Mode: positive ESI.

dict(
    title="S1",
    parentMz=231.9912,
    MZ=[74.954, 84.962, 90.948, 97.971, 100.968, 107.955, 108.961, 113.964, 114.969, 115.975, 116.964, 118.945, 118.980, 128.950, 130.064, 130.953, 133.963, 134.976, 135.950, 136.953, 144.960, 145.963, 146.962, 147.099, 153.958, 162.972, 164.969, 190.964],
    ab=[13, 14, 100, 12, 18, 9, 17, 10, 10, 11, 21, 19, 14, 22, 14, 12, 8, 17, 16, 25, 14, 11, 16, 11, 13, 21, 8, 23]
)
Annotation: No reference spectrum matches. No formula scored well. Elutes at 128 s.

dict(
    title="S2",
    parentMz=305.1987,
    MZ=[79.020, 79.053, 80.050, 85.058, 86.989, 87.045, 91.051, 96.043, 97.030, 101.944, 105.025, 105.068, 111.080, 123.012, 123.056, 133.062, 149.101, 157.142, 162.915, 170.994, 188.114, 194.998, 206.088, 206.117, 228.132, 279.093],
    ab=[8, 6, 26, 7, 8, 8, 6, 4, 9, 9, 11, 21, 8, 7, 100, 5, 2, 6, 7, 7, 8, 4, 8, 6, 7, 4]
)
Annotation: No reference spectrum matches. No formula scored well. By mass alone: 97.030 C5H5O2+, 87.045 C4H7O2+, 80.050 C5H6N+. Elutes at 180 s.

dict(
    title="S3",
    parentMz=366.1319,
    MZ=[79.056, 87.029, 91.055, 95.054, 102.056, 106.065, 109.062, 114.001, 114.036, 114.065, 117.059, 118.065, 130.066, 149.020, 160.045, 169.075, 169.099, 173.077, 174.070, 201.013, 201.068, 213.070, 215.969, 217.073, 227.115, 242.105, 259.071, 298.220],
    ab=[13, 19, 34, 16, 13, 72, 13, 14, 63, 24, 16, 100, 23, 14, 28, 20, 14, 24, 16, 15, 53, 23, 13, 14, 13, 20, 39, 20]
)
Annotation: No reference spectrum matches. No formula scored well. By mass alone: 114.065 C4H8N3O+, 102.056 C4H8NO2+, 79.056 C6H7+. Elutes at 158 s.

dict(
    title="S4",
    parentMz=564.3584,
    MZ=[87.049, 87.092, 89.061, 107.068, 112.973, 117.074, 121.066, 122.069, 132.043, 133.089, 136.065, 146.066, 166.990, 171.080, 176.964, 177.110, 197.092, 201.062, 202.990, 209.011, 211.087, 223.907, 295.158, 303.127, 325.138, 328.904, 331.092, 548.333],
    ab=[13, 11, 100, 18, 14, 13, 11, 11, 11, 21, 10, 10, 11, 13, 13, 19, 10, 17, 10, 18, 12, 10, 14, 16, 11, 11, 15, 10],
    ann=["", "", "C4H9O2+", "", "", "", "C8H9O+", "", "", "", "", "", "", "C12H11O+", "", "", "", "C5H13O8+", "", "", "", "", "", "C10H23O10+", "", "", "", "C23H50NO13+ loss of CH4"]
)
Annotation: Ion formula probably C24H54NO13+. Estimated probability 0.58. Elutes at 150 s.

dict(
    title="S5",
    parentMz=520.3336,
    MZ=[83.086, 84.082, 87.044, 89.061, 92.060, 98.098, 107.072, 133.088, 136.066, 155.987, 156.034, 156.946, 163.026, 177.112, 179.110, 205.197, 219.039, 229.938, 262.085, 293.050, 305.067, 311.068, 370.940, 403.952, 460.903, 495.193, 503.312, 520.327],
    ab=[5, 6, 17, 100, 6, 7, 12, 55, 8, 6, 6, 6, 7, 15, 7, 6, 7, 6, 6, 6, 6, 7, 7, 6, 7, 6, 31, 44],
    ann=["C6H11+", "", "C4H7O2+", "C4H9O2+ (piece *CCOCCO)", "", "", "C4H11O3+ (piece *OCCOCCO)", "C6H13O3+ (piece *CCOCCOCCO)", "", "", "", "", "C5H7O6+", "C8H17O4+ (piece *CCOCCOCCOCCO)", "", "C15H25+", "", "", "", "", "", "", "", "", "", "", "C22H47O12+ loss of NH3", ""]
)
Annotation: Likely undecaethylene glycol, OCCOCCOCCOCCOCCOCCOCCOCCOCCOCCOCCO (C22H46O12, [M+NH4]+). Class: Organooxygen compounds. Estimated probability 0.83. Elutes at 148 s.
Chance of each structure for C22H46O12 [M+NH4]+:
- undecaethylene glycol, OCCOCCOCCOCCOCCOCCOCCOCCOCCOCCOCCO (0.83)
- other (0.17)

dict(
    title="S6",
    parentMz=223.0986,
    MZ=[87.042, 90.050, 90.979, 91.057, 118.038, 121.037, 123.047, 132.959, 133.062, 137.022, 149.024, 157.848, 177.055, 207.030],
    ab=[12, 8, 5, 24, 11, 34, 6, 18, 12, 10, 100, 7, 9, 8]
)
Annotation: Likely formula C12H14O4 ([M+H]+, ion C12H15O4+). Elutes at 193 s.

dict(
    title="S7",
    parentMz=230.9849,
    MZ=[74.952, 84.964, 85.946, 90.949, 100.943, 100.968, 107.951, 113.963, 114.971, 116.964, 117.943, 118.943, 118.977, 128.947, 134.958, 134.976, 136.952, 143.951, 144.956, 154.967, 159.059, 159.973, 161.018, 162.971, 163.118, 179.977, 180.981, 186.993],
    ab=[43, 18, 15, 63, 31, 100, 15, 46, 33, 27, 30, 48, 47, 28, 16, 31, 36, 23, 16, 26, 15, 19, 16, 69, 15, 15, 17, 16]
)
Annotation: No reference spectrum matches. No formula scored well. Neutral losses: CO2 to 186.993. Elutes at 131 s.

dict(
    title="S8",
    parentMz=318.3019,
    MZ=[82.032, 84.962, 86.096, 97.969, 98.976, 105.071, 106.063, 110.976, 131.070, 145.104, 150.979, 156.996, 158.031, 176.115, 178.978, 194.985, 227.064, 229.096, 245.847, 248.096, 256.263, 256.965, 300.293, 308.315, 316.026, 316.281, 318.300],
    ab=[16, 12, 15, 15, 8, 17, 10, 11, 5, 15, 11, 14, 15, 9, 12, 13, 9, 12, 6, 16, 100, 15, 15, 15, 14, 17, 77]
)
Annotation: Ion formula probably C18H40NO3+. Elutes at 184 s.

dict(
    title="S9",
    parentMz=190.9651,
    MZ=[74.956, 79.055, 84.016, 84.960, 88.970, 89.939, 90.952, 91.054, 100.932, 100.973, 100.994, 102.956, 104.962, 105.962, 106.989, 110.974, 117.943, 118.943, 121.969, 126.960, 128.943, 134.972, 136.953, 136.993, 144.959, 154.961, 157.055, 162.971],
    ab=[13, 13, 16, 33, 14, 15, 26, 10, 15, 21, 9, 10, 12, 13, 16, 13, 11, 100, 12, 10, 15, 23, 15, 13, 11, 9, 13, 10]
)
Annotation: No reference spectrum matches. No formula scored well. Neutral losses: CO to 162.971, CH2O2 to 144.959. Elutes at 90 s.

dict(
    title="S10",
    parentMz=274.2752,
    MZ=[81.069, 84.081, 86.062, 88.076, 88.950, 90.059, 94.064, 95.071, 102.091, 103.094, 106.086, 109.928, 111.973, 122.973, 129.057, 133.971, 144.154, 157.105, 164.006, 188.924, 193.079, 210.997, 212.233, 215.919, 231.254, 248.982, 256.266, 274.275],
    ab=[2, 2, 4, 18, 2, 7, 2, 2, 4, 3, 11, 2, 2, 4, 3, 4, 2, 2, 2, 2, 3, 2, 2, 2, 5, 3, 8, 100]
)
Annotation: Ion formula probably C16H36NO2+. Elutes at 181 s.

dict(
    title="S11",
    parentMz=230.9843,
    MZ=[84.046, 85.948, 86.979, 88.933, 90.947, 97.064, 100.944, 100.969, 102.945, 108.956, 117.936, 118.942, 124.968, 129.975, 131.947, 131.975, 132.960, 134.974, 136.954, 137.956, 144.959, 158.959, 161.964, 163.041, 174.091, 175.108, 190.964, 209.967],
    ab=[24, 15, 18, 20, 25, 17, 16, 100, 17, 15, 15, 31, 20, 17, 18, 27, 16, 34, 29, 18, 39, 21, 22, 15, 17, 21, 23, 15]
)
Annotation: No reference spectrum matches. No formula scored well. Elutes at 26 s.

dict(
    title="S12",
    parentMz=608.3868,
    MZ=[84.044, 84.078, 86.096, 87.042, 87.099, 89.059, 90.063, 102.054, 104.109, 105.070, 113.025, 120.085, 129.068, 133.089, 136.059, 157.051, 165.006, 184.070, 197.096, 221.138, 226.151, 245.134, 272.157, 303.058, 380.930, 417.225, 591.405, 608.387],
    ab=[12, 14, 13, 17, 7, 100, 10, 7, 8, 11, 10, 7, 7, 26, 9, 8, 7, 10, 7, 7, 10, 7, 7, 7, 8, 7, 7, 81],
    ann=["", "", "", "C4H7O2+", "", "C4H9O2+", "", "", "", "C8H9+", "C5H5O3+", "", "", "", "", "C7H9O4+", "", "", "C14H13O+", "C10H21O5+", "", "C19H17+", "", "C8H15O12+", "", "", "", "precursor"]
)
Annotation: Ion formula probably C26H58NO14+. Estimated probability 0.75. Elutes at 149 s.

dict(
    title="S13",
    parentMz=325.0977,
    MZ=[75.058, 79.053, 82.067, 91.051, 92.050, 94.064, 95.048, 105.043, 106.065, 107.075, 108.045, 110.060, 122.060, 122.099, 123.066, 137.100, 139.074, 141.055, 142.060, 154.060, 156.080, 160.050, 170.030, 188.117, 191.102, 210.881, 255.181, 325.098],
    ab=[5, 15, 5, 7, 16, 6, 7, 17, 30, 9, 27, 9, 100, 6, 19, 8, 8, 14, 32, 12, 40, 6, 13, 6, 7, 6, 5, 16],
    ann=["", "C6H7+", "", "C2H7N2O2+", "C6H6N+", "C6H8N+", "C6H7O+", "C6H5N2+", "C7H8N+", "", "C6H6NO+", "C6H8NO+", "C7H8NO+", "C8H12N+", "", "", "", "C7H9O3+ loss of C6H8N4OS", "C5H8N3O2+ loss of C8H9NO2S", "C6H8N3O2+ loss of C7H9NO2S", "C11H10N+ loss of C2H7N3O4S", "C8H6N3O+ loss of C5H11NO3S", "", "C11H14N3+ loss of C2H3NO4S", "", "", "", "precursor"]
)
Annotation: Ion formula probably C13H17N4O4S+. Estimated probability 0.59. Elutes at 172 s.

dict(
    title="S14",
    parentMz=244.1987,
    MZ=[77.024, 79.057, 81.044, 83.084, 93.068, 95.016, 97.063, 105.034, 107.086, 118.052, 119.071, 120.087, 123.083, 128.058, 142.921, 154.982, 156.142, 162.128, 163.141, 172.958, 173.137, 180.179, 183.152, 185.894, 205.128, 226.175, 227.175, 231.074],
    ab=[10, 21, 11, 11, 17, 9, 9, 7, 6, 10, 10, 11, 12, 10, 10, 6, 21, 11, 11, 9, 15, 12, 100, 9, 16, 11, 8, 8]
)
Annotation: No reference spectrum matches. No formula scored well. By mass alone: 83.084 C6H11+. Elutes at 171 s.

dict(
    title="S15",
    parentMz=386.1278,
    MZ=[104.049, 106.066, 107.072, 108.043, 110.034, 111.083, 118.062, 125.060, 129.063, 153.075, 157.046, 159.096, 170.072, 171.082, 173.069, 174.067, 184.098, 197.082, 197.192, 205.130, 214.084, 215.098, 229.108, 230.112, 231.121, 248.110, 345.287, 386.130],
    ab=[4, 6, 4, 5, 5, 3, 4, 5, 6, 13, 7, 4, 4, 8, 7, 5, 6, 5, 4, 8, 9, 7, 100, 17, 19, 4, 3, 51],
    ann=["", "C7H8N+", "", "", "C4H4N3O+", "", "C3H8N3O2+", "C7H9O2+", "", "C9H13S+", "", "", "", "C12H11O+", "", "C9H8N3O+", "C9H14NO3+", "C11H9N4+ loss of C7H11NO3S", "", "", "", "", "C12H13N4O+ loss of C6H7NO2S", "", "C15H19S+ loss of C3HN5O3", "", "", "precursor"]
)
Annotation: Ion formula probably C18H20N5O3S+. Estimated probability 0.64. Elutes at 177 s.

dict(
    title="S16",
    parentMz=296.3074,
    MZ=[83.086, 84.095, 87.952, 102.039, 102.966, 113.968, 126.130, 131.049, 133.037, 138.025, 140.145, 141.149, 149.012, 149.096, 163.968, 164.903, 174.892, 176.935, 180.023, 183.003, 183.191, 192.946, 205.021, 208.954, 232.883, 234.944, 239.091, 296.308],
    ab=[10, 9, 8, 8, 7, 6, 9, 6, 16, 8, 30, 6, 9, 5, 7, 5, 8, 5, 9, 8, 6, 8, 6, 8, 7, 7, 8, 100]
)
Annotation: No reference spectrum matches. No formula scored well. By mass alone: 140.145 C9H18N+, 83.086 C6H11+. Elutes at 19 s.

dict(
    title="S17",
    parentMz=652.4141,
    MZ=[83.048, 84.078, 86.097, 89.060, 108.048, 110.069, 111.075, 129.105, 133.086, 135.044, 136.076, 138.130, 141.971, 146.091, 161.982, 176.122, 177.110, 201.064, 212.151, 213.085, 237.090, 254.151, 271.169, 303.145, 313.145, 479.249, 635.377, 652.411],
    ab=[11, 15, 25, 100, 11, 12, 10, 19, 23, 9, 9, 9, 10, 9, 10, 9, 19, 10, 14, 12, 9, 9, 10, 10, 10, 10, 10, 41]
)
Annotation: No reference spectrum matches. No formula scored well. By mass alone: 89.060 C4H9O2+, 86.097 C5H12N+. Elutes at 151 s.

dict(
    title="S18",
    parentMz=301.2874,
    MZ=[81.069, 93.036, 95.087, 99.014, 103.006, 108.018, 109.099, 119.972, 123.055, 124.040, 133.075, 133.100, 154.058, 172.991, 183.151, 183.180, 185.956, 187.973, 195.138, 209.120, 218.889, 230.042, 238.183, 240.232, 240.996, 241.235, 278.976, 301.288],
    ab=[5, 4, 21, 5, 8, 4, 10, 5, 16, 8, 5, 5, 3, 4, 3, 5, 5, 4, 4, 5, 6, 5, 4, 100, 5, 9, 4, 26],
    ann=["C6H9+", "", "C7H11+", "", "", "", "", "", "", "", "", "C10H13+ loss of C7H24N2O2", "", "", "", "", "", "", "", "", "", "", "", "C15H30NO+ loss of C2H7NO", "", "", "", "precursor"]
)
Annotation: Tentatively lauramidopropyl dimethylamine oxide, CCCCCCCCCCCC(=O)NCCC[N+](C)(C)[O-] or a related isomer (C17H36N2O2, [M+H]+). A better scan would help confirm this. Estimated probability 0.68. Elutes at 181 s.
Chance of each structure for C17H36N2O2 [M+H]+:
- lauramidopropyl dimethylamine oxide, CCCCCCCCCCCC(=O)NCCC[N+](C)(C)[O-] (0.68)
- other (0.32)

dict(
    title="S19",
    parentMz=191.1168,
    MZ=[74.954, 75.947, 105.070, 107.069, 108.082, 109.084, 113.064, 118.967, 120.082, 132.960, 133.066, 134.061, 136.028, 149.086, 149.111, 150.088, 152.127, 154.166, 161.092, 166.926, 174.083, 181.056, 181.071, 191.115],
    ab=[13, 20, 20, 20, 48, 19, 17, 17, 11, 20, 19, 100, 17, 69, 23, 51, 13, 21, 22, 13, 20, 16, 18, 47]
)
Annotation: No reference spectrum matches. No formula scored well. By mass alone: 108.082 C7H10N+. Elutes at 158 s.

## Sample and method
Mass spectrometer: maXis
Study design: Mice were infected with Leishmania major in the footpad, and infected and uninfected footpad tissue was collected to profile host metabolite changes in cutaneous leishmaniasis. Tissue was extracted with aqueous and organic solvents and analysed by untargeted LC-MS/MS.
This injection: run type: blank
Project: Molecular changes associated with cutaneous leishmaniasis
